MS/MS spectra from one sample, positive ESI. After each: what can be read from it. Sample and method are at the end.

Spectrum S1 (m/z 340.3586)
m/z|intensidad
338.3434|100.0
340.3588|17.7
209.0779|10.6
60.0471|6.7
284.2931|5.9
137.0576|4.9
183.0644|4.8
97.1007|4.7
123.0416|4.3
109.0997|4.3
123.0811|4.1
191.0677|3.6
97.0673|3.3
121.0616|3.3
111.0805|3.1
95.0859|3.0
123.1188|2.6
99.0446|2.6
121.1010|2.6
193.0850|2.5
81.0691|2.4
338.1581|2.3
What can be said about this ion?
Ion formula C22H46NO+; adduct and structure open. Retention 578 s.

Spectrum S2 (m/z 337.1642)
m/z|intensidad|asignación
209.0766|100.0|C9H14NaO4+
335.1857|96.6|
163.0728|94.9|C8H12NaO2+
277.1786|76.5|
125.0957|74.5|C8H13O+
97.1003|73.1|C7H13+
337.1634|71.8|C16H26NaO6+ precursor
335.2174|71.1|
279.1564|68.4|
142.1204|68.0|
284.2924|67.7|
109.0640|64.3|
107.0860|63.6|C8H11+
335.1464|63.3|
256.2612|55.8|
109.0993|55.4|
219.1358|54.1|
193.0859|53.4|C11H13O3+
95.0866|52.4|C7H11+
97.0656|51.0|C6H9O+
195.0989|50.0|
123.0796|45.9|
What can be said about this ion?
Best ion formula, uncertain: C16H26NaO6+. The call may need more than this one scan. Retention 579 s.

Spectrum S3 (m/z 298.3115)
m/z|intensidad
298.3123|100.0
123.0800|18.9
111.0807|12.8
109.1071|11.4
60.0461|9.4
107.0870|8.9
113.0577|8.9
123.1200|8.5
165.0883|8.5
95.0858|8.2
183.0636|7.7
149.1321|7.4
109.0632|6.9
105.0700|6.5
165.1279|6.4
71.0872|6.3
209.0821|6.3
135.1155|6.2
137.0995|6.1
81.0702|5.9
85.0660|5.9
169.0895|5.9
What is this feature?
Best ion formula, uncertain: C19H40NO+. This scan alone may not settle the call. Retention 584 s.

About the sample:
Mass spectrometer: maXis
Run type: blank
Project: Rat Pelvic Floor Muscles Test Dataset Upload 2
